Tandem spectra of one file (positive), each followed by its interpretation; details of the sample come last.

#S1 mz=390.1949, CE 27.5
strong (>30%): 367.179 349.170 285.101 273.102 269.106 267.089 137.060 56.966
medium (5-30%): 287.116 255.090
Likely metal adduct ion. Confidence 0.69.

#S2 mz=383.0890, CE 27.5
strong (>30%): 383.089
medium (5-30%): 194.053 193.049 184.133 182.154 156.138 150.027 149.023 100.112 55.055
Fragments with one fitting formula: 156.138 C9H18NO+, 100.112 C6H14N+. No confident formula. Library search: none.

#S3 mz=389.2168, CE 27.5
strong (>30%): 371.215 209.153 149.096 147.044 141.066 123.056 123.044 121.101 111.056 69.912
Precursor loses C6H12O6 to 209.153. Fragments with one fitting formula: 149.096 C10H13O+, 141.066 C6H9N2O2+, 123.056 C6H7N2O+, 123.044 C7H7O2+, 121.101 C9H13+, 111.056 C5H7N2O+. No confident formula. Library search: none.

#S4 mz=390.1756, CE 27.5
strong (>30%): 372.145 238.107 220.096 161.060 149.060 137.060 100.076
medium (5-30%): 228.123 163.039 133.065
Likely formula C17H27NO9 ([M+H]+, ion C17H28NO9+). Confidence 0.77.
Fragment ions: 100.076: C5H10NO+; 133.065: C9H9O+; 137.060: C8H9O2+; 149.060: C9H9O2+; 161.060: C10H9O2+; 163.039: C9H7O3+; 228.123: C11H18NO4+; 238.107: C12H16NO4+

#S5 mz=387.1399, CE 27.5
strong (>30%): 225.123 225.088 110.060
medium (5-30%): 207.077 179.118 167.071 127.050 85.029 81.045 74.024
Likely formula C16H22N2O9 ([M+H]+, ion C16H23N2O9+). Confidence 0.76.
Fragment ions: 74.024: C2H4NO2+; 81.045: C4H5N2+; 85.029: C4H5O2+; 110.060: C6H8NO+; 127.050: C5H7N2O2+; 167.071: C9H11O3+; 179.118: C10H15N2O+; 207.077: C10H11N2O3+; 225.123: C11H17N2O3+
Possible structures for C16H22N2O9 [M+H]+ (probability): 15% 3-Hydroxykynurenine glucoside, Nc1c(OC2OC(CO)C(O)C(O)C2O)cccc1C(=O)CC(N)C(=O)O; 3% NC(CC(=O)Nc1ccccc1OC1OC(CO)C(O)C(O)C1O)C(=O)O (in silico); 82% not listed

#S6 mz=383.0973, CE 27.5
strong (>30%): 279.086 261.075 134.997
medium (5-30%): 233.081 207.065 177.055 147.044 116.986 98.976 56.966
Precursor loses C6H8O6 to 207.065. No confident formula. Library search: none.

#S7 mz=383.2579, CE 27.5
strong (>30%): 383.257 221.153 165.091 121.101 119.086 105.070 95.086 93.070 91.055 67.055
Likely formula C25H34O3 ([M+H]+, ion C25H35O3+). Likely class: Prenol lipids. Confidence 0.74.
Fragment ions: 67.055: C5H7+; 91.055: C7H7+; 93.070: C7H9+; 95.086: C7H11+; 105.070: C8H9+; 119.086: C9H11+; 121.101: C9H13+; 165.091: C10H13O2+; 221.153: C14H21O2+; 383.257: precursor
Possible structures for C25H34O3 [M+H]+ (probability): 25% 5,6-epoxy-3-hydroxy-5,6-dihydro-12'-apo-beta-caroten-12'-al, CC(C=O)=CC=CC=C(C)C=CC=C(C)C=CC12OC1(C)CC(O)CC2(C)C; 4% CC(C=O)=CC=CC=C(C)C=CC=C(C)C=C=C1C(C)(C)CC(O)CC1(C)O; 3% CC(C=CC=C(C)C=CC1=C(C)C(=O)C(O)CC1(C)C)=CC=CC=C(C)CO (in silico); 68% not listed

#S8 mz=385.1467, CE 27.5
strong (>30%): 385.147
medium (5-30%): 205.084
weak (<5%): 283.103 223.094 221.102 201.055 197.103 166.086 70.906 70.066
Precursor loses C6H10O5 to 223.094, C6H12O6 to 205.084. Fragments with one fitting formula: 166.086 C9H12NO2+. No confident formula. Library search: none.

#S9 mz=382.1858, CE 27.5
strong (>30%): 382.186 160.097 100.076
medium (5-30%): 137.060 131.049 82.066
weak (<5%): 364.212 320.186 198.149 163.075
Best ion formula, uncertain: C19H28NO7+. Confidence 0.61.
Fragment ions: 82.066: C5H8N+; 100.076: C5H10NO+; 131.049: C9H7O+; 137.060: C8H9O2+; 160.097: C7H14NO3+; 382.186: precursor

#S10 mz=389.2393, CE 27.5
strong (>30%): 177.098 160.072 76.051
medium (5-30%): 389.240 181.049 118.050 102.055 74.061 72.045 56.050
Best ion formula, uncertain: C17H33N4O6+. Confidence 0.61.
Fragment ions: 56.050: C3H6N+; 72.045: C3H6NO+; 74.061: C3H8NO+; 102.055: C4H8NO2+; 118.050: C4H8NO3+; 160.072: C5H10N3O3+; 177.098: C5H13N4O3+; 181.049: C9H9O4+; 389.240: precursor

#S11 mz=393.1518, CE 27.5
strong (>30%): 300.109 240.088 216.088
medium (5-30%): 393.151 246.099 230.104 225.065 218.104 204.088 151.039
[M+H]+ of C16H20N6O6; best candidate, uncertain: COC(=O)NC(C(=O)OC)C(O)Cc1c(C)nc2n(C)c3nc[nH]c3c(=O)n12. Likely class: Carboxylic acids and derivatives. Confidence 0.66.
Fragment ions: 151.039: C8H7O3+; 204.088: C9H10N5O+; 216.088: C10H10N5O+; 218.104: C10H12N5O+; 225.065: C11H7N5O+•; 230.104: C11H12N5O+; 240.088: C12H10N5O+; 246.099: C11H12N5O2+; 300.109: C14H14N5O3+ (loss of C2H7NO3); 393.151: precursor
Possible structures for C16H20N6O6 [M+H]+ (probability): 66% COC(=O)NC(C(=O)OC)C(O)Cc1c(C)nc2n(C)c3nc[nH]c3c(=O)n12; 3% COC(=O)NC(CC(O)c1c(C)nc2n(C)c3nc[nH]c3c(=O)n12)C(=O)OC (in silico); 31% not listed

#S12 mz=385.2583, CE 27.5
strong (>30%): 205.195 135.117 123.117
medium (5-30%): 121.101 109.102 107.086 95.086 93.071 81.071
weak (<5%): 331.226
Likely formula C21H36O6 ([M+H]+, ion C21H37O6+). Confidence 0.84.
Fragment ions: 81.071: C6H9+; 93.071: C7H9+; 95.086: C7H11+; 107.086: C8H11+; 109.102: C8H13+; 121.101: C9H13+; 123.117: C9H15+; 135.117: C10H15+; 205.195: C15H25+; 331.226: C21H31O3+ (loss of 3 H2O)

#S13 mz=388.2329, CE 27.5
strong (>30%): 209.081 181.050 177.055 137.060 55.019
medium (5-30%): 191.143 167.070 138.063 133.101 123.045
Best ion formula, uncertain: C19H34NO7+. Confidence 0.67.
Fragment ions: 55.019: C3H3O+; 123.045: C7H7O2+; 133.101: C10H13+; 137.060: C8H9O2+; 167.070: C9H11O3+; 177.055: C10H9O3+; 181.050: C9H9O4+; 191.143: C13H19O+; 209.081: C11H13O4+

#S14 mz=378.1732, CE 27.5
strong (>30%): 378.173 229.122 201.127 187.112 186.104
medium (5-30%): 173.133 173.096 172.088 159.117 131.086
Likely formula C20H27NO4S ([M+H]+, ion C20H28NO4S+). Confidence 0.84.
Fragment ions: 131.086: C10H11+; 159.117: C12H15+; 172.088: C12H12O+•; 173.096: C12H13O+; 173.133: C13H17+; 186.104: C13H14O+•; 187.112: C13H15O+; 201.127: C14H17O+; 229.122: C15H17O2+; 378.173: precursor
Possible structures for C20H29NO5S [M+H-H2O]+ (probability): 16% CSCCC(NC(=O)C=C(C)C=CC1(O)C(C)=CC(=O)CC1(C)C)C(=O)O; 84% not listed

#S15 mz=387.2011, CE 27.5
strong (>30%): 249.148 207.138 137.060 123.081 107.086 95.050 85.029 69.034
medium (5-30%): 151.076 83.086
Likely formula C19H30O8 ([M+H]+, ion C19H31O8+). Confidence 0.83.
Fragment ions: 69.034: C4H5O+; 83.086: C6H11+; 85.029: C4H5O2+; 95.050: C6H7O+; 107.086: C8H11+; 123.081: C8H11O+; 137.060: C8H9O2+; 151.076: C9H11O2+; 207.138: C13H19O2+; 249.148: C15H21O3+

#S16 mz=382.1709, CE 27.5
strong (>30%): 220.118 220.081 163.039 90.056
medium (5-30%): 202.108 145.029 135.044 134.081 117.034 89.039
[M+H]+ of C15H27NO10; a weak lead is CC(C)(COC1OC(CO)C(O)C(O)C1O)C(O)C(=O)NCCC(=O)O or something close to it. Confidence 0.50.
Fragment ions: 89.039: C7H5+; 90.056: C3H8NO2+; 117.034: C8H5O+; 134.081: C5H12NO3+; 135.044: C8H7O2+; 145.029: C9H5O2+; 163.039: C9H7O3+; 202.108: C9H16NO4+; 220.081: C8H14NO6+; 220.118: C9H18NO5+

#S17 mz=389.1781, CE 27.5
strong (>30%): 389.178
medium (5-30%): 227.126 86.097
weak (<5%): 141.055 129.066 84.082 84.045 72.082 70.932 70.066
Precursor loses C6H10O5 to 227.126. Fragments with one fitting formula: 141.055 C7H9O3+, 129.066 C5H9N2O2+. No confident formula. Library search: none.

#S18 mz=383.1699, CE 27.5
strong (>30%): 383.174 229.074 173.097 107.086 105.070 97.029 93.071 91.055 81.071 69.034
Fragments with one fitting formula: 107.086 C8H11+, 105.070 C8H9+, 91.055 C7H7+. No confident formula. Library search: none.

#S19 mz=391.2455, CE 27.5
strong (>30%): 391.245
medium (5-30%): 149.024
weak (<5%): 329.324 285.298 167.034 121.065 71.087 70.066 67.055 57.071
Fragments with one fitting formula: 121.065 C8H9O+. No confident formula. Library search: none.

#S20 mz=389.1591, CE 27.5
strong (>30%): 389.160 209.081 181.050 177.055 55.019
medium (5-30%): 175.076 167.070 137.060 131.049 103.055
Likely formula C21H24O7 ([M+H]+, ion C21H25O7+). Confidence 0.75.
Fragment ions: 55.019: C3H3O+; 103.055: C8H7+; 131.049: C9H7O+; 137.060: C8H9O2+; 167.070: C9H11O3+; 175.076: C11H11O2+; 177.055: C10H9O3+; 181.050: C9H9O4+; 209.081: C11H13O4+; 389.160: precursor
Possible structures for C21H24O7 [M+H]+ (probability): 12% Medioresil, COc1cc(C2OCC3C(c4cc(OC)c(O)c(OC)c4)OCC23)ccc1O; 11% COc1cc(CC2COCC2C(=O)c2cc(OC)c(O)c(OC)c2)ccc1O (in silico); 77% not listed

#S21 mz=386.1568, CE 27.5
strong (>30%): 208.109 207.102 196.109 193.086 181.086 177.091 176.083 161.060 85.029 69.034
No confident formula. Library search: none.

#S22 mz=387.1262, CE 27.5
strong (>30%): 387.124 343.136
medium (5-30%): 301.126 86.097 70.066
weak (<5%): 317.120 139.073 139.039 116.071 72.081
Precursor loses CO2 to 343.136, C3H2O3 to 301.126. Fragments with one fitting formula: 139.039 C7H7O3+. No confident formula. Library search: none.

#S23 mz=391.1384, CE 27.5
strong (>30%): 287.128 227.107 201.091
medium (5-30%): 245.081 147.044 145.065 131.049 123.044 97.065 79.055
Best ion formula, uncertain: C20H23O8+. Confidence 0.76.
Fragment ions: 79.055: C6H7+; 97.065: C6H9O+; 123.044: C7H7O2+; 131.049: C9H7O+; 145.065: C10H9O+; 147.044: C9H7O2+; 201.091: C13H13O2+; 227.107: C15H15O2+; 245.081: C14H13O4+; 287.128: C17H19O4+

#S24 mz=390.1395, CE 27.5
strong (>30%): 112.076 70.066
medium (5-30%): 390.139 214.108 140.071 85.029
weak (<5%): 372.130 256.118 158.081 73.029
Best ion formula, uncertain: C16H24NO10+. Confidence 0.79.
Fragment ions: 70.066: C4H8N+; 85.029: C4H5O2+; 112.076: C6H10NO+; 140.071: C7H10NO2+; 158.081: C7H12NO3+; 214.108: C10H16NO4+; 390.139: precursor

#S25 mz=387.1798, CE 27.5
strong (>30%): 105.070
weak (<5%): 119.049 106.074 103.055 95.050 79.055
[M+H]+ of C22H26O6; best candidate, uncertain: Cc1ccc(C2OC3COC(c4ccc(C)cc4)OC3C(C(O)CO)O2)cc1. Confidence 0.59.
Fragment ions: 79.055: C6H7+; 105.070: C8H9+
Possible structures for C22H26O6 [M+H]+ (probability): 59% Cc1ccc(C2OC3COC(c4ccc(C)cc4)OC3C(C(O)CO)O2)cc1; 41% not listed

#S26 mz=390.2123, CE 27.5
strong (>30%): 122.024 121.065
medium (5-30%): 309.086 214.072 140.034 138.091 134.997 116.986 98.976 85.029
Best ion formula, uncertain: C18H32NO8+. Confidence 0.85.
Fragment ions: 85.029: C4H5O2+; 121.065: C8H9O+; 122.024: C6H4NO2+; 138.091: C8H12NO+; 140.034: C6H6NO3+; 214.072: C9H12NO5+

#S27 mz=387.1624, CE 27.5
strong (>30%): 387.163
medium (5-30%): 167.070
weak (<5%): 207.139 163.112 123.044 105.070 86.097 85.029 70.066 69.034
Fragments with one fitting formula: 167.070 C9H11O3+, 163.112 C11H15O+, 123.044 C7H7O2+, 105.070 C8H9+, 85.029 C4H5O2+. Ranked ion formulas (unconfirmed): C22H27O4S+, score 0.32; C16H28NaO9+, score 0.19. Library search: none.

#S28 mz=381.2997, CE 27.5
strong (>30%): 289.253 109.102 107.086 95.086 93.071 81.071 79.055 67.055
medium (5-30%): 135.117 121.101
Likely formula C23H40O4 ([M+H]+, ion C23H41O4+). Confidence 0.97.
Fragment ions: 67.055: C5H7+; 79.055: C6H7+; 81.071: C6H9+; 93.071: C7H9+; 95.086: C7H11+; 107.086: C8H11+; 109.102: C8H13+; 121.101: C9H13+; 135.117: C10H15+; 289.253: C20H33O+ (loss of C3H8O3)

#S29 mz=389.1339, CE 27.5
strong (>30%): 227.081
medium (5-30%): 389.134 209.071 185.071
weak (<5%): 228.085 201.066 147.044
Best ion formula, uncertain: C19H21N2O7+. Confidence 0.56.
Fragment ions: 185.071: C11H9N2O+; 209.071: C13H9N2O+; 227.081: C13H11N2O2+; 389.134: precursor

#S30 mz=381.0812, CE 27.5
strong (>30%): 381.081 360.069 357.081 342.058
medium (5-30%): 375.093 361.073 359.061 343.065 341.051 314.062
Ranked ion formulas (unconfirmed): C19H14FN4O2S+, score 0.17. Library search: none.

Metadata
Organism listed for the study: Indigofera bungeana
MS platform: Q Exactive
Dataset: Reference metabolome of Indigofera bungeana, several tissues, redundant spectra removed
